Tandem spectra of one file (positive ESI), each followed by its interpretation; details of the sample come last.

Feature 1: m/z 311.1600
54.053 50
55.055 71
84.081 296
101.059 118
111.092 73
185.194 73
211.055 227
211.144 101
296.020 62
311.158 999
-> Low-mass fragments fit 111.092 C6H11N2+, 84.081 C5H10N+, 55.055 C4H7+. Possible markers: 84.081 (lysine or pipecolate immonium). Formula: undetermined. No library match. It comes off at 2.2 min.

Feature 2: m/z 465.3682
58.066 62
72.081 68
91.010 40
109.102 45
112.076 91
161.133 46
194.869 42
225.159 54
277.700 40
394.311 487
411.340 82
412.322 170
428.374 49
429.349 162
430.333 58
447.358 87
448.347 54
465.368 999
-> Likely 1,3-diaminopropane-CA, CC(CCC(=O)NCCCN)C1CCC2C3C(O)CC4CC(O)CCC4(C)C3CC(O)C12C or a close isomer (C27H48N2O4, [M+H]+). Class: Steroids and steroid derivatives. Estimated probability 0.88. It comes off at 4.0 min.
Structure candidates for C27H48N2O4 [M+H]+, most likely first: 1,3-diaminopropane-CA, CC(CCC(=O)NCCCN)C1CCC2C3C(O)CC4CC(O)CCC4(C)C3CC(O)C12C (0.34); CC(CCC(=O)NCCCN)C1CCC2C3C(O)C(O)C4CC(O)CCC4(C)C3CCC12C (in silico) (0.03); other (0.63)
Peak formulas, by exact mass: m/z 465.368 C27H49N2O4+ (precursor); m/z 447.358 C27H47N2O3+ (H2O lost); m/z 430.333 C27H44NO3+ (H2O + NH3 lost); m/z 429.349 C27H45N2O2+ (2 H2O lost); m/z 412.322 C27H42NO2+ (2 H2O + NH3 lost); m/z 394.311 C27H40NO+ (H9NO3 lost); m/z 225.159 C12H21N2O2+; m/z 161.133 C12H17+; m/z 112.076 C6H10NO+; m/z 109.102 C8H13+; m/z 72.081 C4H10N+; m/z 58.066 C3H8N+

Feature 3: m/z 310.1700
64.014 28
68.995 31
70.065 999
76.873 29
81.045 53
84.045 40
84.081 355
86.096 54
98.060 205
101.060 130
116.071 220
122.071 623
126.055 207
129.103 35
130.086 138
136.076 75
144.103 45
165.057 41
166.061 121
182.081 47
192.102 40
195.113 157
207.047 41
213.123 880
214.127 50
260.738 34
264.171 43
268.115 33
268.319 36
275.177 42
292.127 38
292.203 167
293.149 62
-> Low-mass fragments fit 136.076 C8H10NO+, 130.086 C6H12NO2+, 122.071 C6H8N3+, 116.071 C5H10NO2+, 101.060 C5H9O2+, 98.060 C5H8NO+, 86.096 C5H12N+, 84.081 C5H10N+, 81.045 C4H5N2+, 70.065 C4H8N+. Possible markers: 84.081 (lysine or pipecolate immonium), 70.065 (proline immonium). Formula: undetermined. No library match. It comes off at 0.5 min.

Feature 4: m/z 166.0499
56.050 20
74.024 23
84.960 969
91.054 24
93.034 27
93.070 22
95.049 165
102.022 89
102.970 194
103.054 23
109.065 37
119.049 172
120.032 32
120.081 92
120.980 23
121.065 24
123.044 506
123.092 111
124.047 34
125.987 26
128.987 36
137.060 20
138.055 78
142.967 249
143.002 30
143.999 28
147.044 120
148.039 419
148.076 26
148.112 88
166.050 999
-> Ion formula probably C8H8NO3+. Another ion of the same compound would help confirm this. It comes off at 0.4 min.

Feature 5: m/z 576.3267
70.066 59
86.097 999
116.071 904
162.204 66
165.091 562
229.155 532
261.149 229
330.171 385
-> Low-mass fragments fit 116.071 C5H10NO2+, 86.097 C5H12N+, 70.066 C4H8N+. Possible markers: 86.097 (leucine or isoleucine immonium). Tentative formulas, best first: C30H46N3O8+, score 0.16. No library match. It comes off at 4.6 min.

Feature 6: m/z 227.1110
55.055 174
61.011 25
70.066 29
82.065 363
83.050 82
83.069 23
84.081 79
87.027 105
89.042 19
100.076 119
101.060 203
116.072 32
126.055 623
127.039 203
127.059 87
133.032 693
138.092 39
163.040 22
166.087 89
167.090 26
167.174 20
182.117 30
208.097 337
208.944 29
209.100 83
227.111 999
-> Low-mass fragments fit 100.076 C5H10NO+, 83.050 C5H7O+, 55.055 C4H7+. Formula: undetermined. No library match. It comes off at 0.7 min.

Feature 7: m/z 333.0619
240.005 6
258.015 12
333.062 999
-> Ion formula C12H14N4NaO4S+; adduct and structure open. Another ion of the same compound would help confirm this. It comes off at 3.6 min.

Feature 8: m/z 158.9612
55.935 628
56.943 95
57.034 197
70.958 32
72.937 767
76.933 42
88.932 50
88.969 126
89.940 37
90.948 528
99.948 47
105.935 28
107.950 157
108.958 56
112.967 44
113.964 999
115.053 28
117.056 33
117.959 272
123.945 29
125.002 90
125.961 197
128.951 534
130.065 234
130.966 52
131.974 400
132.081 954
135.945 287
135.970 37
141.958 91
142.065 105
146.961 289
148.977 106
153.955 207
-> Reads as inorganic or metal-containing ion. Estimated probability 0.80. It comes off at 0.8 min.

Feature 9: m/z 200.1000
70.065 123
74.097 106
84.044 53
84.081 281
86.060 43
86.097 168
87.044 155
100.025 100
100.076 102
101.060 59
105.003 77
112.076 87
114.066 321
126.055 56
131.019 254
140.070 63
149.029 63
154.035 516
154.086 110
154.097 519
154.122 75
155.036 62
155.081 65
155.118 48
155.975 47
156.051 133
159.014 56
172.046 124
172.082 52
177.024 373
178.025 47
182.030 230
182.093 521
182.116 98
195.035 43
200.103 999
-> Low-mass fragments fit 100.076 C5H10NO+, 87.044 C4H7O2+, 86.060 C4H8NO+, 74.097 C4H12N+, 70.065 C4H8N+. Possible markers: 70.065 (proline immonium). Formula: undetermined. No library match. It comes off at 0.4 min.

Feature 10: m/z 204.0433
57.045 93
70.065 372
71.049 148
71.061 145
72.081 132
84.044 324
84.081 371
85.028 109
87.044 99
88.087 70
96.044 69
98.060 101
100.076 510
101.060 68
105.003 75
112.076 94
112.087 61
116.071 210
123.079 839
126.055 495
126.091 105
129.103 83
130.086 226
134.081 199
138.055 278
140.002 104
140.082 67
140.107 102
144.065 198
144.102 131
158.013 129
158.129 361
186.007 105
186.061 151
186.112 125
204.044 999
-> Low-mass fragments fit 144.065 C6H10NO3+, 140.082 C6H10N3O+, 138.055 C7H8NO2+, 126.055 C6H8NO2+, 116.071 C5H10NO2+, 112.087 C5H10N3+, 112.076 C6H10NO+, 101.060 C5H9O2+, 87.044 C4H7O2+, 85.028 C4H5O2+, 84.081 C5H10N+, 84.044 C4H6NO+, 72.081 C4H10N+, 71.061 C3H7N2+, 71.049 C4H7O+, 70.065 C4H8N+, 57.045 C2H5N2+. Possible markers: 84.081 (lysine or pipecolate immonium), 84.044 (glutamate or glutamine fragment), 70.065 (proline immonium). Tentative formulas, best first: C6H10N3O3S+, score 0.39. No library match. It comes off at 0.3 min.

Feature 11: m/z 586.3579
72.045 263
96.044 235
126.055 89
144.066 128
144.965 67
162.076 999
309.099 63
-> Tentative formulas, best first: C30H52NO10+, score 0.82. Assuming C30H52NO10+: fragments: 162.076 C6H12NO4+, 144.066 C6H10NO3+, 126.055 C6H8NO2+, 96.044 C5H6NO+, 72.045 C3H6NO+. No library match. It comes off at 3.6 min.

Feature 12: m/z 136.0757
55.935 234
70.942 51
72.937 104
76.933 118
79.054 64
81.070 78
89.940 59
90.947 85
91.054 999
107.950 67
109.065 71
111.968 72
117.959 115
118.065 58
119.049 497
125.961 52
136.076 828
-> Ion formula C8H10NO+; adduct and structure open. This scan alone may not settle the call. Estimated probability 0.98. It comes off at 0.6 min.
Peak formulas, by exact mass: m/z 136.076 C8H10NO+ (precursor); m/z 119.049 C8H7O+ (NH3 lost); m/z 118.065 C8H8N+ (H2O lost); m/z 109.065 C7H9O+ (HCN lost); m/z 91.054 C7H7+ (CH3NO lost); m/z 81.070 C6H9+ (C2HNO lost); m/z 79.054 C6H7+ (C2H3NO lost)

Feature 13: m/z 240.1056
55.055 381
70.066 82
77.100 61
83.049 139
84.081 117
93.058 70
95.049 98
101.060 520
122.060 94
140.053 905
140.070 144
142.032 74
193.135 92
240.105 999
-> C12H18NO2S+; most likely C12H17NO2S as [M+H]+. No structure assigned. Estimated probability 0.88. It comes off at 0.6 min.
Structure candidates for C12H17NO2S [M+H]+, most likely first: 5-hydroxy-N-(2-methylsulfanylphenyl)pentanamide, CSc1ccccc1NC(=O)CCCCO (0.38); other (0.62)
Peak formulas, by exact mass: m/z 240.105 C12H18NO2S+ (precursor); m/z 142.032 C6H8NOS+ (C6H10O lost); m/z 140.070 C7H10NO2+ (C5H8S lost); m/z 140.053 C7H10NS+ (C5H8O2 lost); m/z 122.060 C7H8NO+ (C5H10OS lost); m/z 101.060 C5H9O2+ (C7H9NS lost); m/z 95.049 C6H7O+ (C6H11NOS lost); m/z 84.081 C5H10N+ (C7H8O2S lost); m/z 83.049 C5H7O+ (C7H11NOS lost); m/z 70.066 C4H8N+ (C8H10O2S lost); m/z 55.055 C4H7+ (C8H11NO2S lost)

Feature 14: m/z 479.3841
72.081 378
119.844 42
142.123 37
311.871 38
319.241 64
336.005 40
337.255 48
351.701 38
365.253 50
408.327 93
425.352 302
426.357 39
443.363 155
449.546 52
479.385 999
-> Likely Putrescine-CA, CC(CCC(=O)NCCCCN)C1CCC2C3C(O)CC4CC(O)CCC4(C)C3CC(O)C12C or a close isomer (C28H50N2O4, [M+H]+). Class: Steroids and steroid derivatives. Estimated probability 0.87. It comes off at 4.1 min.
Structure candidates for C28H50N2O4 [M+H]+, most likely first: Putrescine-CA, CC(CCC(=O)NCCCCN)C1CCC2C3C(O)CC4CC(O)CCC4(C)C3CC(O)C12C (0.23); CC(CCC(=O)NCCCCN)C1C(O)CC2C3C(O)CC4CC(O)CCC4(C)C3CCC21C (in silico) (0.06); other (0.71)
Peak formulas, by exact mass: m/z 479.385 C28H51N2O4+ (precursor); m/z 443.363 C28H47N2O2+ (2 H2O lost); m/z 425.352 C28H45N2O+ (3 H2O lost); m/z 408.327 C28H42NO+ (H9NO3 lost); m/z 142.123 C8H16NO+; m/z 72.081 C4H10N+

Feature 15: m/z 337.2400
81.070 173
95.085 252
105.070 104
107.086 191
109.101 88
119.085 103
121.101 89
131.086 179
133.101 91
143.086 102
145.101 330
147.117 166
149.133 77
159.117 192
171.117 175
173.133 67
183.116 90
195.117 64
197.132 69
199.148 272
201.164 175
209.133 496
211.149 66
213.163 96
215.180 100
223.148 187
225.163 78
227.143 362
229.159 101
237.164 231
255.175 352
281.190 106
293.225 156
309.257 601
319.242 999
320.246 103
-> Low-mass fragments fit 173.133 C13H17+, 159.117 C12H15+, 149.133 C11H17+, 147.117 C11H15+, 145.101 C11H13+, 133.101 C10H13+, 131.086 C10H11+, 121.101 C9H13+, 119.085 C9H11+, 109.101 C8H13+, 107.086 C8H11+, 105.070 C8H9+, 95.085 C7H11+, 81.070 C6H9+. Formula: undetermined. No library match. It comes off at 5.4 min.

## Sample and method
Source: Rattus norvegicus
Acquired on: Q Exactive
Preparation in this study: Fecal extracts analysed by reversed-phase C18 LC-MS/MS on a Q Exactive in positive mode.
Material: feces
Treatment: control diet
Title: ONR Primary - Rat - fecal
